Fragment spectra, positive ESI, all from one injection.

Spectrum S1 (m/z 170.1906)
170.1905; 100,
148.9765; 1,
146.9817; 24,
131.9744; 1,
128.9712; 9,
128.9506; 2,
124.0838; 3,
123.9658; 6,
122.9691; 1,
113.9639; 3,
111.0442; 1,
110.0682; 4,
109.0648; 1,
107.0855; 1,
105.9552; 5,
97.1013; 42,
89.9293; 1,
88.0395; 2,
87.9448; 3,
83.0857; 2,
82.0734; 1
Composition C11H24N+; not identified further. Observed at 161 s.

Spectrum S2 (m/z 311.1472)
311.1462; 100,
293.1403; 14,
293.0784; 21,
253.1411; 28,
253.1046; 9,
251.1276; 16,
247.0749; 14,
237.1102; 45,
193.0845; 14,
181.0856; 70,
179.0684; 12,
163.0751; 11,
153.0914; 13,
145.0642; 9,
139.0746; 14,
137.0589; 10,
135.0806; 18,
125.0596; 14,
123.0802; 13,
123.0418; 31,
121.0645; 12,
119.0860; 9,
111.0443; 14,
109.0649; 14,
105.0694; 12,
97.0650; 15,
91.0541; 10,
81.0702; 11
Fragments with one fitting formula: 135.0806 C9H11O+, 119.0860 C9H11+, 111.0443 C6H7O2+, 105.0694 C8H9+, 97.0650 C6H9O+, 91.0541 C7H7+, 81.0702 C6H9+. Tentative formulas, best first: C14H24NaO6+ (score 0.17, explains 86%). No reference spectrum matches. Observed at 162 s.

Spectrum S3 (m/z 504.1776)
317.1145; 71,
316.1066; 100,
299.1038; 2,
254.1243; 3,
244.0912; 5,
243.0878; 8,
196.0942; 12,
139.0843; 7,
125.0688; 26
Tentative formulas, best first: C22H31N3NaO7S+ (score 0.13, explains 94%). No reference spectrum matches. Observed at 163 s.

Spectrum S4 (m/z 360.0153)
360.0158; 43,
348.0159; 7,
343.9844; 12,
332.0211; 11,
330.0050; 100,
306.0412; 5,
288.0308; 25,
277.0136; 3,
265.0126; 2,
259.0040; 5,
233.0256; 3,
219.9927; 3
Mass differences fit CO to 332.0211, CH2O to 330.0050. No confident formula. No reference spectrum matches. Observed at 165 s.

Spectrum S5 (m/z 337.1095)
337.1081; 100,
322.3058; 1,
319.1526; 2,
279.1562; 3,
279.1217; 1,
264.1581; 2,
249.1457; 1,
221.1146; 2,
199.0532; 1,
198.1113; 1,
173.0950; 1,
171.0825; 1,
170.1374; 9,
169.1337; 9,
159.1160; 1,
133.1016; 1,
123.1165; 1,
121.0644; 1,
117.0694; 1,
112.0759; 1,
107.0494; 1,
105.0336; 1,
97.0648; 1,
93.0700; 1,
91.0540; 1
Fragments with one fitting formula: 133.1016 C10H13+, 123.1165 C9H15+, 117.0694 C9H9+, 112.0759 C6H10NO+, 107.0494 C7H7O+, 93.0700 C7H9+, 91.0540 C7H7+. No confident formula. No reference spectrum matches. Observed at 168 s.

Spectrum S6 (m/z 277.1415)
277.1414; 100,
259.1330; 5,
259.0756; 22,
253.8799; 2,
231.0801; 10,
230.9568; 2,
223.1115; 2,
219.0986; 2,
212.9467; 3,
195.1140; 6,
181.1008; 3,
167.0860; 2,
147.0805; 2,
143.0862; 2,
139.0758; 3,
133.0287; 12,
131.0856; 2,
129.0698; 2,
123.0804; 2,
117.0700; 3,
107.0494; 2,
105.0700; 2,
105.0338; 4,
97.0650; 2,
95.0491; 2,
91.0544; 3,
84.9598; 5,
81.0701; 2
Fragments with one fitting formula: 131.0856 C10H11+, 129.0698 C10H9+, 107.0494 C7H7O+, 105.0700 C8H9+, 97.0650 C6H9O+, 91.0544 C7H7+, 81.0701 C6H9+. No confident formula. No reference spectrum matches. Observed at 169 s.

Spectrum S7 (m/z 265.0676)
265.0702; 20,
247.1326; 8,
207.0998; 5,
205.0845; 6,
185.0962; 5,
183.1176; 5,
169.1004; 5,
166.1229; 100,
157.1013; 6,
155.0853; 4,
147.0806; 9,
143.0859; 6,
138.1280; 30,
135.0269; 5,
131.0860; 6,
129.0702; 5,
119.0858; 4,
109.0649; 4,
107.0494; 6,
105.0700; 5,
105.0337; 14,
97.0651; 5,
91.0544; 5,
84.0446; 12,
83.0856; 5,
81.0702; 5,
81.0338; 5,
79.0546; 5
Tentative composition C11H14NaO6+. Much of the strong signal is not assigned to this ion. Observed at 171 s.

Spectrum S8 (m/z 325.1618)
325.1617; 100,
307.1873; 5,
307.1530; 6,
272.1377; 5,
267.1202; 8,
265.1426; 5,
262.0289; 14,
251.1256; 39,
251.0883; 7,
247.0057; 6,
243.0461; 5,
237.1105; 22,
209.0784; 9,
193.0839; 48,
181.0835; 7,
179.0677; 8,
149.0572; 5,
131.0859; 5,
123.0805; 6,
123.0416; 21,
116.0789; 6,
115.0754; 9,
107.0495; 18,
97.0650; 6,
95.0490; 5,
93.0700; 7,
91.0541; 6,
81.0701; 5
Tentative composition C15H26NaO6+. Observed at 172 s.
Assigned peaks: m/z 325.1617 C15H26NaO6+ precursor; m/z 307.1530 C15H24NaO5+ (loss of H2O); m/z 267.1202 C12H20NaO5+ (loss of C3H6O); m/z 251.1256 C12H20NaO4+ (loss of C3H6O2); m/z 251.0883 C11H16NaO5+ (loss of C4H10O); m/z 237.1105 C11H18NaO4+ (loss of C4H8O2); m/z 209.0784 C9H14NaO4+; m/z 193.0839 C9H14NaO3+; m/z 181.0835 C8H14NaO3+; m/z 179.0677 C8H12NaO3+; m/z 149.0572 C7H10NaO2+; m/z 131.0859 C10H11+; m/z 123.0805 C8H11O+; m/z 123.0416 C5H8NaO2+; m/z 115.0754 C6H11O2+; m/z 107.0495 C7H7O+; m/z 97.0650 C6H9O+; m/z 95.0490 C6H7O+; m/z 93.0700 C7H9+; m/z 91.0541 C7H7+; m/z 81.0701 C6H9+

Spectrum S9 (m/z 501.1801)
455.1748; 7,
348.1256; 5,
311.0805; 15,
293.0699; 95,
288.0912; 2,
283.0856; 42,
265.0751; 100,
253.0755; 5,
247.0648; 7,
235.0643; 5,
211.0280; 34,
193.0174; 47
Tentative formulas, best first: C24H29N4O6S+ (score 0.26, explains 98%); C23H35O8P2+ (score 0.25, explains 97%); C18H30N4NaO11+ (score 0.21, explains 98%). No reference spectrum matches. Observed at 173 s.

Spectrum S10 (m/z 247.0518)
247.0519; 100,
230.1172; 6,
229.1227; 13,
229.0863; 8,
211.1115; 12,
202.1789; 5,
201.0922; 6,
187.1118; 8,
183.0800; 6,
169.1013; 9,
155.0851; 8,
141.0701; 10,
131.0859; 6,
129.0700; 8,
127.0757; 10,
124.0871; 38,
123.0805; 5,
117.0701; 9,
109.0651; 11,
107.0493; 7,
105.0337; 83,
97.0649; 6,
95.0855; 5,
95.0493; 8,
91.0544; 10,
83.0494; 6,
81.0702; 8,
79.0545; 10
Fragments with one fitting formula: 155.0851 C12H11+, 141.0701 C11H9+, 131.0859 C10H11+, 129.0700 C10H9+, 117.0701 C9H9+, 109.0651 C7H9O+, 107.0493 C7H7O+, 95.0493 C6H7O+, 91.0544 C7H7+, 83.0494 C5H7O+, 81.0702 C6H9+, 79.0545 C6H7+. No confident formula. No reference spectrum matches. Observed at 174 s.

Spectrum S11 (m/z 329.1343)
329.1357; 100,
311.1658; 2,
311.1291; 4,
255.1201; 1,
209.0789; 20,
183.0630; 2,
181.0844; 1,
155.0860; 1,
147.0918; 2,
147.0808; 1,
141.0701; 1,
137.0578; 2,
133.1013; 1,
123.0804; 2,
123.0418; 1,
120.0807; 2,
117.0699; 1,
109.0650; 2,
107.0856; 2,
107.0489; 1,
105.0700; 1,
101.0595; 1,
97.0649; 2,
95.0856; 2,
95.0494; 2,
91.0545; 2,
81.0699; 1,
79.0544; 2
Fragments with one fitting formula: 155.0860 C12H11+, 147.0918 C9H11N2+, 141.0701 C11H9+, 133.1013 C10H13+, 120.0807 C8H10N+, 117.0699 C9H9+, 109.0650 C7H9O+, 107.0856 C8H11+, 105.0700 C8H9+, 95.0856 C7H11+, 95.0494 C6H7O+, 91.0545 C7H7+, 81.0699 C6H9+, 79.0544 C6H7+. No confident formula. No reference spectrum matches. Observed at 175 s.

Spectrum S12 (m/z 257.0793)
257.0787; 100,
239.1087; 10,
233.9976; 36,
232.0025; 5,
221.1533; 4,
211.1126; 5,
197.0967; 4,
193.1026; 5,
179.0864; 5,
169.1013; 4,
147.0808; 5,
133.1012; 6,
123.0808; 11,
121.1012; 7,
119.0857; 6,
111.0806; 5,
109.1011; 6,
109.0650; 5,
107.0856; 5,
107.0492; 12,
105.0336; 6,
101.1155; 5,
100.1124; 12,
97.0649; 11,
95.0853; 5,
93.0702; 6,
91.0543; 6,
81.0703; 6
C13H14NaO4+; most likely C13H14O4 as [M+Na]+. No structure assigned. Another ion of the same compound would help confirm this. Observed at 175 s.
Assigned peaks: m/z 257.0787 C13H14NaO4+ precursor; m/z 147.0808 C10H11O+; m/z 133.1012 C10H13+; m/z 123.0808 C8H11O+; m/z 121.1012 C9H13+; m/z 119.0857 C9H11+; m/z 111.0806 C7H11O+; m/z 109.0650 C7H9O+; m/z 107.0856 C8H11+; m/z 107.0492 C7H7O+; m/z 105.0336 C7H5O+; m/z 97.0649 C6H9O+; m/z 95.0853 C7H11+; m/z 93.0702 C7H9+; m/z 91.0543 C7H7+; m/z 81.0703 C6H9+

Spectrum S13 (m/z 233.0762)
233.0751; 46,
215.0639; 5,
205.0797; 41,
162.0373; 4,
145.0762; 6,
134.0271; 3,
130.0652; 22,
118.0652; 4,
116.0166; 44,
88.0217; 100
Fragments with one fitting formula: 145.0762 C9H9N2+, 130.0652 C9H8N+. Often a marker: 130.0652 (indole methylene); isomers are possible. No confident formula. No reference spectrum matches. Observed at 176 s.

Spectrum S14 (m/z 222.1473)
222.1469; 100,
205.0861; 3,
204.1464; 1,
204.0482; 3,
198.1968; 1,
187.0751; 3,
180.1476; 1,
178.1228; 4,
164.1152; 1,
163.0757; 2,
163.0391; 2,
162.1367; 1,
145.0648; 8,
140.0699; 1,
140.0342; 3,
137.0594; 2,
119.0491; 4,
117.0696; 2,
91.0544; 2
Fragments with one fitting formula: 117.0696 C9H9+, 91.0544 C7H7+. Often a marker: 91.0544 (benzyl or tropylium); isomers are possible. No confident formula. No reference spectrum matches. Observed at 178 s.

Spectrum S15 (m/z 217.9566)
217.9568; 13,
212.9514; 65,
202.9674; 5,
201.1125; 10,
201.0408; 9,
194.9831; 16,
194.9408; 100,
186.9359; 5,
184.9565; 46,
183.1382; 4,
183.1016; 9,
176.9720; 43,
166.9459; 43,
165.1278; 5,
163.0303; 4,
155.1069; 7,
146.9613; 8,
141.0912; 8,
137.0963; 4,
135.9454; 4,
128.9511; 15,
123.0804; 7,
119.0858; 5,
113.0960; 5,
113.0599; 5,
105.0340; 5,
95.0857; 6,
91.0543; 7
Likely inorganic or metal-containing ion. Observed at 178 s.

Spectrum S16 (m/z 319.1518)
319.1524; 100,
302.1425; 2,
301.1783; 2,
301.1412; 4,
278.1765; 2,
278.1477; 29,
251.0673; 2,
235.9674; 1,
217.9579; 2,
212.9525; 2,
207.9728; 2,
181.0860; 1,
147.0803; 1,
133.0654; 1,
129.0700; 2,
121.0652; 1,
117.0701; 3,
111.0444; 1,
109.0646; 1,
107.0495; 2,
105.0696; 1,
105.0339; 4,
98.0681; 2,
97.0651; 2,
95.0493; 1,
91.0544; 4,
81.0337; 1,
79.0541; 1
Tentative composition C16H24NaO5+. Observed at 179 s.
Assigned peaks: m/z 319.1524 C16H24NaO5+ precursor; m/z 301.1412 C16H22NaO4+ (loss of H2O); m/z 181.0860 C10H13O3+; m/z 147.0803 C10H11O+; m/z 133.0654 C9H9O+; m/z 129.0700 C10H9+; m/z 121.0652 C8H9O+; m/z 117.0701 C9H9+; m/z 111.0444 C6H7O2+; m/z 109.0646 C7H9O+; m/z 107.0495 C7H7O+; m/z 105.0696 C8H9+; m/z 105.0339 C7H5O+; m/z 97.0651 C6H9O+; m/z 95.0493 C6H7O+; m/z 91.0544 C7H7+; m/z 81.0337 C5H5O+; m/z 79.0541 C6H7+

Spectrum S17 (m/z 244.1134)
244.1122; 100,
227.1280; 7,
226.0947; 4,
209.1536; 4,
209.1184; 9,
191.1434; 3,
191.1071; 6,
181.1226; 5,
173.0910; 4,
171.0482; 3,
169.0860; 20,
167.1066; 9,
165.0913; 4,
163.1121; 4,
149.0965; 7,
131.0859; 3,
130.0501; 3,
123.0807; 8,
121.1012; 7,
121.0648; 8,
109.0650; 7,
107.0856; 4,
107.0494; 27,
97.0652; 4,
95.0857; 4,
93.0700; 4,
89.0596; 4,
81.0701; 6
Fragments with one fitting formula: 149.0965 C10H13O+, 123.0807 C8H11O+, 121.1012 C9H13+, 109.0650 C7H9O+, 107.0856 C8H11+, 107.0494 C7H7O+, 97.0652 C6H9O+, 95.0857 C7H11+, 93.0700 C7H9+, 81.0701 C6H9+. No confident formula. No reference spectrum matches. Observed at 180 s.

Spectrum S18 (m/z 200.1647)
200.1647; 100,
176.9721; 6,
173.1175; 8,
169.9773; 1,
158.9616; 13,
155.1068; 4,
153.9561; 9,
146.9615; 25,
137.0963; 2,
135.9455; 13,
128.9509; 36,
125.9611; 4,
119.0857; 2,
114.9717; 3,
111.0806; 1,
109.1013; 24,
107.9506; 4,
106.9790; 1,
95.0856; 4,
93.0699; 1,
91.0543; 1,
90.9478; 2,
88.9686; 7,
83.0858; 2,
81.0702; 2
Tentative composition C11H22NO2+. The call may need more than this one scan. Observed at 180 s.

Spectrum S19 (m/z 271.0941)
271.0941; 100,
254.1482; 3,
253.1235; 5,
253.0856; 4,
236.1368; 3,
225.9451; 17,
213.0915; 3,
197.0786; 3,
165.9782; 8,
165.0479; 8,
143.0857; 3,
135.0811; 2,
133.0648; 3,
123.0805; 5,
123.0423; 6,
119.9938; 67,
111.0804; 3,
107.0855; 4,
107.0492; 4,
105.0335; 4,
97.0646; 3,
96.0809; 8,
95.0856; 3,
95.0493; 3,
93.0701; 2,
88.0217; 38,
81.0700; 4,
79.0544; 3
Composition C14H16NaO4+; not identified further. A better scan would help confirm this. Observed at 182 s.

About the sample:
Sample origin: Marinobacter
Mass spectrometer: Q Exactive
Study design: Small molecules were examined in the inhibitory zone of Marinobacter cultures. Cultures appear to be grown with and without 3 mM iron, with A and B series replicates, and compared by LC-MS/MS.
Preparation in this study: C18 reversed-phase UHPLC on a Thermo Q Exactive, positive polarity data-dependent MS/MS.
Dataset: Bacterial inhibitory zone exp 20190118
Tags: bacteria
